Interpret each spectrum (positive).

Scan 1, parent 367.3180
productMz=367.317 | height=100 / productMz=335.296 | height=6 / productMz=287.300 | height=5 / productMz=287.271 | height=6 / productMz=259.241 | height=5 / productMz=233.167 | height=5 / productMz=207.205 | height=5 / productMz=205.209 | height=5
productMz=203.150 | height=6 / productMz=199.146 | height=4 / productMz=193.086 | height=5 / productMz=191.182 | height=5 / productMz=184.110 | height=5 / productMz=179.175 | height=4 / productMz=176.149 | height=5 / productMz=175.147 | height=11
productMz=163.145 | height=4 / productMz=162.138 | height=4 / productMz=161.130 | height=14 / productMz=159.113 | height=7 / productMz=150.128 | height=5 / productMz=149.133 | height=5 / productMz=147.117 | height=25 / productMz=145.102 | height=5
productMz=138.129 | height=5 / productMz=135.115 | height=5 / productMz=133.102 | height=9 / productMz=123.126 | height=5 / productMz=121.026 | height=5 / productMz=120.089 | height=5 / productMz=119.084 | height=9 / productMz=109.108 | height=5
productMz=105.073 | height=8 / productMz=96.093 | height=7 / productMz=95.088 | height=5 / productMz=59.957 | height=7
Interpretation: Fragments with one fitting formula: 150.128 C10H16N+, 138.129 C9H16N+. No formula scored well. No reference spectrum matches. Elutes at 791 s.

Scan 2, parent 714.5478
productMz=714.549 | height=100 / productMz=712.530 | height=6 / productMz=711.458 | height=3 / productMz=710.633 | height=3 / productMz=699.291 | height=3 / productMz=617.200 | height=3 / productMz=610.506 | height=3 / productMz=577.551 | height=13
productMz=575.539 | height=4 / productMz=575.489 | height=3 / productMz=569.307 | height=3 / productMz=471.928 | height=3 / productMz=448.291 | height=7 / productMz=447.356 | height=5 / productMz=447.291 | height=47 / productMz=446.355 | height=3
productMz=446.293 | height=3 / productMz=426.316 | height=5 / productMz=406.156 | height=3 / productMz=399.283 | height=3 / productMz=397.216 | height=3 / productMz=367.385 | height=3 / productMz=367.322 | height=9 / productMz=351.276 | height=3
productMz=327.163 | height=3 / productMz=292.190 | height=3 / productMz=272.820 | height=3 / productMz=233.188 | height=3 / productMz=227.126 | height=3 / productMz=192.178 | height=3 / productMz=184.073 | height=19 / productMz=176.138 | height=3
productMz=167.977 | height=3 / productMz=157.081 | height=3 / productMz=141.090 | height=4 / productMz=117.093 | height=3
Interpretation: Candidate ion formulas, none certain: C40H77NO7P+ 0.30. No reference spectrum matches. Elutes at 793 s.

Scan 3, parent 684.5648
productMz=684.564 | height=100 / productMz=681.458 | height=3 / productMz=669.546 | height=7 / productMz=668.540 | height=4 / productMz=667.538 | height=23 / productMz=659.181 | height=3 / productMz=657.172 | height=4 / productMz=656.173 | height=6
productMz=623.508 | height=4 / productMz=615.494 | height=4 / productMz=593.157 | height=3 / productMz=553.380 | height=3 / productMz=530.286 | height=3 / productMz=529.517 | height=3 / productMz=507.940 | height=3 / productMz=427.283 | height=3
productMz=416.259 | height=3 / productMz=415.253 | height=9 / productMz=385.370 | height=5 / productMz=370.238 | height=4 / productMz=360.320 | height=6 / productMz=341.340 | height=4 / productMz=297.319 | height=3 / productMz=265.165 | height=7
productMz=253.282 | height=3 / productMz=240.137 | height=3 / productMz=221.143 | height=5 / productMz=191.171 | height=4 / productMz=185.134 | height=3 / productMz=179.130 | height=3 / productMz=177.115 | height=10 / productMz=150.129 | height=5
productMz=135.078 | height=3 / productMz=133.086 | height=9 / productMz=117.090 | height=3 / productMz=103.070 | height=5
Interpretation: Ion formula probably C36H78NO10+. This spectrum alone may not be enough to confirm it. Elutes at 808 s.
Assigned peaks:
  m/z 117.090 C6H13O2+
  m/z 135.078 C9H11O+
  m/z 150.129 C10H16N+
  m/z 240.137 C16H18NO+
  m/z 265.165 C12H25O6+
  m/z 341.340 C22H45O2+
  m/z 415.253 C18H39O10+
  m/z 529.517 C33H69O4+
  m/z 623.508 C34H71O9+ (loss of C2H7NO)
  m/z 667.538 C36H75O10+ (loss of NH3)
  m/z 684.564 precursor

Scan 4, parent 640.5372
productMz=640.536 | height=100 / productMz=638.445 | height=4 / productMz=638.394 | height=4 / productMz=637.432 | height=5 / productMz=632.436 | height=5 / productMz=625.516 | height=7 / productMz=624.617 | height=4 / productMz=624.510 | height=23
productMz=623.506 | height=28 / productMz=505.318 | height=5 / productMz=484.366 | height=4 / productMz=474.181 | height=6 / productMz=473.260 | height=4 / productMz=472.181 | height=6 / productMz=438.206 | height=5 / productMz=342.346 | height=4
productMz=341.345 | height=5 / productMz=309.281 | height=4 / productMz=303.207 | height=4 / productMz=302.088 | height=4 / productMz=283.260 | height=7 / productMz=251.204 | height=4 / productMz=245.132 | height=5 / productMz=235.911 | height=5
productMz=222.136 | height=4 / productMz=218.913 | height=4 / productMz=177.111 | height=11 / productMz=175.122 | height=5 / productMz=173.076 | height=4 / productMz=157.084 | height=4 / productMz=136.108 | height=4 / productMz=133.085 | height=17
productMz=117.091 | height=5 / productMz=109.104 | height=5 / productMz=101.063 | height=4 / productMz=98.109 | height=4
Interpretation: Ion formula probably C34H74NO9+. Elutes at 810 s.

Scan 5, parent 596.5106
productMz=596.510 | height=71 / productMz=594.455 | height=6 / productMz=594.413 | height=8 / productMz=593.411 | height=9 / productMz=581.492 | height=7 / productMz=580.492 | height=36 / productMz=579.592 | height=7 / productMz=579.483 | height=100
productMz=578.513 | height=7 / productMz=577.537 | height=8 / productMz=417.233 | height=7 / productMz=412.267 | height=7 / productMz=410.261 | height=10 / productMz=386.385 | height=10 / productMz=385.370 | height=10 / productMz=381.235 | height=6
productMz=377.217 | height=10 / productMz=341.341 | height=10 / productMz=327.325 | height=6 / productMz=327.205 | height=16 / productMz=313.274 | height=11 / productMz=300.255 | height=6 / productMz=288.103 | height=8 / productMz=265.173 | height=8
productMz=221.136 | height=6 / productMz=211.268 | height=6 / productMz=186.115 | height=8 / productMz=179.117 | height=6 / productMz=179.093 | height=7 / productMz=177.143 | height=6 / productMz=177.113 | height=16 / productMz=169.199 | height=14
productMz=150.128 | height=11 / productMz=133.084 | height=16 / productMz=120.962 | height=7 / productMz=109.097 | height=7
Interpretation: Neutral losses: NH3 to 579.483. Fragments with one fitting formula: 150.128 C10H16N+. No formula scored well. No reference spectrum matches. Elutes at 810 s.

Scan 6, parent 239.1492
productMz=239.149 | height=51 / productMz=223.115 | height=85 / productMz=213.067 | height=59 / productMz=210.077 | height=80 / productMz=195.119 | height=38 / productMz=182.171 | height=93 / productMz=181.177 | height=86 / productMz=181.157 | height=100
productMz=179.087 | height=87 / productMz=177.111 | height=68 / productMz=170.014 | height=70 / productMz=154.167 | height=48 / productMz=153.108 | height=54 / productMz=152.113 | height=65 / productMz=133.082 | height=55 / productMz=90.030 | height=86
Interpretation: Ion formula probably C10H23O6+. This spectrum alone may not be enough to confirm it. Much of the strong signal is not assigned to this ion. Elutes at 810 s.

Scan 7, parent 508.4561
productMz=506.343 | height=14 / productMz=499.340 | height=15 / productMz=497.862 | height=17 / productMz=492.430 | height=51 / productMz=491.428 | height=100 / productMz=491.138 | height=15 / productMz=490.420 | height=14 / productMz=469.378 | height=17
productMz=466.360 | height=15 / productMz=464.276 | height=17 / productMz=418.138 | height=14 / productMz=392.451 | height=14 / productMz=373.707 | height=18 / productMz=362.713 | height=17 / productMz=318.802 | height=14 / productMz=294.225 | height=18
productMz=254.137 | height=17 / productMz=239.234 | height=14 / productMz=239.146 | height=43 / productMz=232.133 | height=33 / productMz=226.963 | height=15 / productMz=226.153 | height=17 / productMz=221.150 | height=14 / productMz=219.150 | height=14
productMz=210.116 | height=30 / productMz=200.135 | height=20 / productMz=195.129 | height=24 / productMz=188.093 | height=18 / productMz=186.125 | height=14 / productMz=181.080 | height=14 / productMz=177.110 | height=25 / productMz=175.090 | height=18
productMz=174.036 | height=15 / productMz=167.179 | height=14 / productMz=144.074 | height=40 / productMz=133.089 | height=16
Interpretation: Neutral losses: NH3 to 491.428. Fragments with one fitting formula: 167.179 C12H23+. No formula scored well. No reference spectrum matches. Elutes at 813 s.

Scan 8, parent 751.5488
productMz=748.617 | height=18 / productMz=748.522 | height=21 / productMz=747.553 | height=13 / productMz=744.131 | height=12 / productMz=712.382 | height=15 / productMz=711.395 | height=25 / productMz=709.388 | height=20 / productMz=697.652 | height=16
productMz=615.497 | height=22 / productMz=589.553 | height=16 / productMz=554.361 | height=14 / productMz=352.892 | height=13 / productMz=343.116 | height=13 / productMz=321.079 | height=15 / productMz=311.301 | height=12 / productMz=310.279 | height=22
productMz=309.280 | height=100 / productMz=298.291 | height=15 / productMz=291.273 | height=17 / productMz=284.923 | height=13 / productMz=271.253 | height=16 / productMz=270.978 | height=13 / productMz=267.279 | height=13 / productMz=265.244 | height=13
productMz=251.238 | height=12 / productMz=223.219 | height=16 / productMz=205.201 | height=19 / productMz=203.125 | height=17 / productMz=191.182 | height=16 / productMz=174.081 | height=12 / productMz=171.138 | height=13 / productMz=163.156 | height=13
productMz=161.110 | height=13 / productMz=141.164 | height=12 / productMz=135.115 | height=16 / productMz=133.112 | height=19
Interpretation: Fragments with one fitting formula: 163.156 C6H19N4O+, 141.164 C10H21+. No formula scored well. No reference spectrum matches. Elutes at 823 s.

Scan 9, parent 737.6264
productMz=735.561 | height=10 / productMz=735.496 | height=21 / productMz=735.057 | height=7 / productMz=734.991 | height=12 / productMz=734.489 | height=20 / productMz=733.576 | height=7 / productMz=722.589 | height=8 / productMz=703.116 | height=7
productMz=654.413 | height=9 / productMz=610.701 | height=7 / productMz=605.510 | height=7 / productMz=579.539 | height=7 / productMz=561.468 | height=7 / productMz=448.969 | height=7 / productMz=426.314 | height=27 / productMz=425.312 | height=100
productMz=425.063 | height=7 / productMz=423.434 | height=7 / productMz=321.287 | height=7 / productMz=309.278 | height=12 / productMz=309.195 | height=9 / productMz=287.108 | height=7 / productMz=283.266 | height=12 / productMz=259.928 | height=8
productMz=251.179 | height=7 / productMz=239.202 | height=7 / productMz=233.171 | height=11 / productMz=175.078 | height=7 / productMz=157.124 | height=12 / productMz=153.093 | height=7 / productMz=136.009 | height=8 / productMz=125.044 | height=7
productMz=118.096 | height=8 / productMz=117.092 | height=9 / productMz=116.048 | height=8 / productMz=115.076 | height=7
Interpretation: Fragments with one fitting formula: 157.124 C9H17O2+, 118.096 C4H12N3O+. No formula scored well. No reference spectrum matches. Elutes at 826 s.

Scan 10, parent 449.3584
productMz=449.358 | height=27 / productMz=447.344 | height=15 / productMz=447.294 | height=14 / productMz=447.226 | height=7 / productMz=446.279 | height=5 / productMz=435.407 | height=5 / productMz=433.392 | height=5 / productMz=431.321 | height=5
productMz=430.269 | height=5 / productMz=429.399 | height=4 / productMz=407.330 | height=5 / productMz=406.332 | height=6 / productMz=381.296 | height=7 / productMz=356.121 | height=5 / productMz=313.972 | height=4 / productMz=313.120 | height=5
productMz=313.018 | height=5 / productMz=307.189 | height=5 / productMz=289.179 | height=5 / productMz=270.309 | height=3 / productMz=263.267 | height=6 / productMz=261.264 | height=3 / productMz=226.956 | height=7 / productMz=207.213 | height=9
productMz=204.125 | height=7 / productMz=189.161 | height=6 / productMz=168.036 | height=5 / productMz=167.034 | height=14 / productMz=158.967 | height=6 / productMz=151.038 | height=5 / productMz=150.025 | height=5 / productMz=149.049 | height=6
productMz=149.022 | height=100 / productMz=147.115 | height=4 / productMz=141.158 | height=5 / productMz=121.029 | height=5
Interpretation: Ion formula probably C28H47O4+. The selected precursor is its M+2 isotope peak. Elutes at 843 s.

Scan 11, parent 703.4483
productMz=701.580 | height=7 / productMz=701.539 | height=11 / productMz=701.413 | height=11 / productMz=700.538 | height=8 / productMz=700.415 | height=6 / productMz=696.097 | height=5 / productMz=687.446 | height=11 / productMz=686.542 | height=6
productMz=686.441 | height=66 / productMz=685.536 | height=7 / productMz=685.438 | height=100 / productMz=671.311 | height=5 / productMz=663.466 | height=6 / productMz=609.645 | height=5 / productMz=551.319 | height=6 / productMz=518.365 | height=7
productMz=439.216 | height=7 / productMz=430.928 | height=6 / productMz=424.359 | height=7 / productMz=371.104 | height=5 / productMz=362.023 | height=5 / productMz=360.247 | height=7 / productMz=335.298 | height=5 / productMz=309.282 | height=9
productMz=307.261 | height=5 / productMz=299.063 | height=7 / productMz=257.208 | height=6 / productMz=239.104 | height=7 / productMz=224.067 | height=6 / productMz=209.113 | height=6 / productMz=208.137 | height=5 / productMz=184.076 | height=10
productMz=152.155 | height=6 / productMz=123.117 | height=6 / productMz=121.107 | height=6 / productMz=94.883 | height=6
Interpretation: Neutral losses: H2O to 685.438. Fragments with one fitting formula: 123.117 C9H15+. Candidate ion formulas, none certain: C46H59N2O4+ 0.20. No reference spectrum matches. Elutes at 854 s.

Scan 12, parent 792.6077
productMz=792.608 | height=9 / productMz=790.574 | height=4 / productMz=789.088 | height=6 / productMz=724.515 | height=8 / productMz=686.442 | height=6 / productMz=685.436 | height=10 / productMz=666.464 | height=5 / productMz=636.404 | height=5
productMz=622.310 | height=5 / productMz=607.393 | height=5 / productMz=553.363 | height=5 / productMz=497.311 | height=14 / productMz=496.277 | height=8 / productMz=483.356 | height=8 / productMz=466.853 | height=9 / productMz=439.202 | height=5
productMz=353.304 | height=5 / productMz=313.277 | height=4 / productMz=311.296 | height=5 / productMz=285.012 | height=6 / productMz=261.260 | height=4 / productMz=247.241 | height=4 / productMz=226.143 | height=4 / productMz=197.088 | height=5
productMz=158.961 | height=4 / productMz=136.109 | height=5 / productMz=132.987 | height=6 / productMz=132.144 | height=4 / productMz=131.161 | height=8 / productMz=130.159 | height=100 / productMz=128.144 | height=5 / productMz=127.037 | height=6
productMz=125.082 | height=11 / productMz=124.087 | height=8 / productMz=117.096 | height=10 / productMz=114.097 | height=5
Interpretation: Fragments with one fitting formula: 130.159 C8H20N+, 128.144 C8H18N+. No formula scored well. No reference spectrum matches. Elutes at 854 s.

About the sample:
Source given for the study: mixed oral bacterial isolates
Mass spectrometer: maXis
This injection: material: biofilm extract
Dataset: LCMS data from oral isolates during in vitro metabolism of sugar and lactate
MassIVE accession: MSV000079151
